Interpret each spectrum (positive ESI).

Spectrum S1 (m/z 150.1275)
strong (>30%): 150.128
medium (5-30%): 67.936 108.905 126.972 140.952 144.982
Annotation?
Ion formula probably C10H16N+. Eluted at 45.8 min.

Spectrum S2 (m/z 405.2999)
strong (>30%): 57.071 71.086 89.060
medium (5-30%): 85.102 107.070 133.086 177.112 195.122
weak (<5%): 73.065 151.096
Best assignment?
Ion formula probably C25H41O4+. Estimated probability 0.77. Eluted at 45.7 min.
Fragment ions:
  57.071 = C4H9+
  71.086 = C5H11+
  85.102 = C6H13+
  107.070 = C4H11O3+
  151.096 = C6H15O4+

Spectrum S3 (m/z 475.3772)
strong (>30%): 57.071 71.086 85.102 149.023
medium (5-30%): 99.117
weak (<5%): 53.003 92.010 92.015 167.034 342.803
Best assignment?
Likely formula C30H50O4 ([M+H]+, ion C30H51O4+). Likely class: Benzene and substituted derivatives. Estimated probability 0.88. Eluted at 46.1 min.
Ranked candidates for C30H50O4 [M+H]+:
  bis(9-methyldecyl) benzene-1,2-dicarboxylate, CC(C)CCCCCCCCOC(=O)c1ccccc1C(=O)OCCCCCCCCC(C)C, p=0.15
  Diundecyl phthalate, CCCCCCCCCCCOC(=O)c1ccccc1C(=O)OCCCCCCCCCCC, p=0.07
  bis(3,7,7-trimethyloctyl) benzene-1,2-dicarboxylate, CC(CCCC(C)(C)C)CCOC(=O)c1ccccc1C(=O)OCCC(C)CCCC(C)(C)C, p=0.05
  other, p=0.73
Fragment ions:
  57.071 = C4H9+
  71.086 = C5H11+
  85.102 = C6H13+
  99.117 = C7H15+
  149.023 = C8H5O3+
  167.034 = C8H7O4+

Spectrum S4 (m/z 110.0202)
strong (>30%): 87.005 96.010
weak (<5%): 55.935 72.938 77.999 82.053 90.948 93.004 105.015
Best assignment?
Reads as magnesium adduct ion (MgC2H4N3O+). Estimated probability 0.92. Eluted at 46.0 min.

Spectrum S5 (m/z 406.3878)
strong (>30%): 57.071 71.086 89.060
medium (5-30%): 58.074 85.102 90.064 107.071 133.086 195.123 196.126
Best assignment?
Tentatively 2-[2-(2-heptadecoxyethoxy)ethoxy]ethanol, CCCCCCCCCCCCCCCCCOCCOCCOCCO or a related isomer (C23H48O4, [M+NH4]+). Estimated probability 0.68. Eluted at 45.8 min.
Ranked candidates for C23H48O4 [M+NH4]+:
  2-[2-(2-heptadecoxyethoxy)ethoxy]ethanol, CCCCCCCCCCCCCCCCCOCCOCCOCCO, p=0.68
  other, p=0.32
Fragment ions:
  57.071 = C4H9+
  71.086 = C5H11+
  85.102 = C6H13+
  107.071 = C4H11O3+

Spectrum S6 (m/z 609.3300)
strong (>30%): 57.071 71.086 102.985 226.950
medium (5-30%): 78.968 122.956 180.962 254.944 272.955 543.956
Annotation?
Ion formula probably C30H57O6S3+. Estimated probability 0.57. Eluted at 45.9 min.
Fragment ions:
  57.071 = C4H9+
  71.086 = C5H11+
  78.968 = CH3S2+
  102.985 = C3H3O2S+
  122.956 = C2H3O2S2+
  180.962 = C4H5O4S2+

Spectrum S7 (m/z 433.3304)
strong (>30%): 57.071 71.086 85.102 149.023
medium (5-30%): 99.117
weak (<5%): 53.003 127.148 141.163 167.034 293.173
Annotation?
Likely formula C27H44O4 ([M+H]+, ion C27H45O4+). Likely class: Benzene and substituted derivatives. Estimated probability 0.92. Eluted at 46.1 min.
Ranked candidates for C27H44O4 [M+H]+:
  CC(C)CCCCCCCOC(=O)c1ccccc1C(=O)OCCCCCCC(C)C, p=0.14
  2-O-decyl 1-O-nonyl benzene-1,2-dicarboxylate, CCCCCCCCCCOC(=O)c1ccccc1C(=O)OCCCCCCCCC, p=0.09
  other, p=0.77
Fragment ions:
  57.071 = C4H9+
  71.086 = C5H11+
  85.102 = C6H13+
  99.117 = C7H15+
  149.023 = C8H5O3+

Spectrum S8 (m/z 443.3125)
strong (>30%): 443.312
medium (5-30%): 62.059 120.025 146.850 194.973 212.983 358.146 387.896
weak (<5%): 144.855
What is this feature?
Composition C23H48KO5+; not identified further. Another ion of the same compound would help confirm this. Eluted at 45.8 min.

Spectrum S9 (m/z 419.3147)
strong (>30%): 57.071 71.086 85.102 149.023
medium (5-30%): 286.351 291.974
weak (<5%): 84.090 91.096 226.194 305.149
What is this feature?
Low-mass fragments fit 149.023 C8H5O3+, 85.102 C6H13+. Formula: undetermined. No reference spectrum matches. Eluted at 46.1 min.

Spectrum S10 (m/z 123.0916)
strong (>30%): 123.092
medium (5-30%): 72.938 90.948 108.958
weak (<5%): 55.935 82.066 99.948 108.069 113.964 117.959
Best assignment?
Ion formula probably C7H11N2+. This spectrum alone may not be enough to confirm it. Eluted at 45.8 min.

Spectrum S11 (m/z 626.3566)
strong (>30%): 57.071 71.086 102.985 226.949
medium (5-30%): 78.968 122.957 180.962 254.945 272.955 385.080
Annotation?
Ion formula probably C30H60NO6S3+. Estimated probability 0.54. Eluted at 46.2 min.
Ranked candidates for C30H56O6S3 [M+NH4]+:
  CCCCC(CC)COC(=O)CSSC(SCC(=O)OCC(CC)CCCC)C(=O)OCC(CC)CCCC (in silico), p=0.13
  other, p=0.87
Fragment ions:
  57.071 = C4H9+
  71.086 = C5H11+
  78.968 = CH3S2+
  102.985 = C3H3O2S+
  122.957 = C2H3O2S2+
  180.962 = C4H5O4S2+

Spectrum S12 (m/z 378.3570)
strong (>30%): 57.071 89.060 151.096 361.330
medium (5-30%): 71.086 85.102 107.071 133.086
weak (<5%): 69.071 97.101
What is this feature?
Tentatively 2-[2-(2-pentadecoxyethoxy)ethoxy]ethanol, CCCCCCCCCCCCCCCOCCOCCOCCO or a related isomer (C21H44O4, [M+NH4]+). Likely class: Organooxygen compounds. Estimated probability 0.64. Eluted at 45.9 min.
Ranked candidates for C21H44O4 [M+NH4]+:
  2-[2-(2-pentadecoxyethoxy)ethoxy]ethanol, CCCCCCCCCCCCCCCOCCOCCOCCO, p=0.64
  other, p=0.36
Fragment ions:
  57.071 = C4H9+
  71.086 = C5H11+
  85.102 = C6H13+
  107.071 = C4H11O3+
  151.096 = C6H15O4+

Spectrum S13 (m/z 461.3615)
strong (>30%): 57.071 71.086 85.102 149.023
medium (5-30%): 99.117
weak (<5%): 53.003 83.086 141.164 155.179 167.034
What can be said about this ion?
Tentatively CC(C)CCCCCCCCOC(=O)c1ccccc1C(=O)OCCCCCCCC(C)C or a related isomer (C29H48O4, [M+H]+). Likely class: Benzene and substituted derivatives. Estimated probability 0.51. Eluted at 45.9 min.
Ranked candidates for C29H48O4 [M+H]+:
  CC(C)CCCCCCCCOC(=O)c1ccccc1C(=O)OCCCCCCCC(C)C, p=0.16
  1-O-decyl 2-O-undecyl benzene-1,2-dicarboxylate, CCCCCCCCCCCOC(=O)c1ccccc1C(=O)OCCCCCCCCCC, p=0.08
  CC(C)CCCCCCCCCCOC(=O)c1ccccc1C(=O)OCCCCCC(C)C, p=0.05
  1-O-decyl 2-O-(9-methyldecyl) benzene-1,2-dicarboxylate, CCCCCCCCCCOC(=O)c1ccccc1C(=O)OCCCCCCCCC(C)C, p=0.04
  2-O-(8-methylnonyl) 1-O-undecyl benzene-1,2-dicarboxylate, CCCCCCCCCCCOC(=O)c1ccccc1C(=O)OCCCCCCCC(C)C, p=0.03
  other, p=0.64
Fragment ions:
  57.071 = C4H9+
  71.086 = C5H11+
  85.102 = C6H13+
  99.117 = C7H15+
  149.023 = C8H5O3+
  167.034 = C8H7O4+

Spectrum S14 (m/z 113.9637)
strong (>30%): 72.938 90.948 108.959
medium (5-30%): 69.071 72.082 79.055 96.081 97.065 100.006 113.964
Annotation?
Reads as iron adduct ion (FeC2H4NO+). Estimated probability 0.97. Eluted at 45.8 min.

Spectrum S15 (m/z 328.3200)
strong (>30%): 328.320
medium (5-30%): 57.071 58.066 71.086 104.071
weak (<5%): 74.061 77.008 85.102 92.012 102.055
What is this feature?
[M+H]+ of C20H41NO2; probably carboxymethyl-hexadecyl-dimethylazanium, CCCCCCCCCCCCCCCC[N+](C)(C)CC(=O)[O-] or a near isomer. Likely class: Carboxylic acids and derivatives. Estimated probability 0.81. Eluted at 45.7 min.
Ranked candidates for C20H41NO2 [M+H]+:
  carboxymethyl-hexadecyl-dimethylazanium, CCCCCCCCCCCCCCCC[N+](C)(C)CC(=O)[O-], p=0.81
  other, p=0.19
Fragment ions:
  57.071 = C4H9+
  58.066 = C3H8N+
  71.086 = C5H11+
  85.102 = C6H13+
  102.055 = C4H8NO2+
  104.071 = C4H10NO2+
  328.320 = C20H42NO2+ precursor

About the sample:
MS platform: Q Exactive
Sample: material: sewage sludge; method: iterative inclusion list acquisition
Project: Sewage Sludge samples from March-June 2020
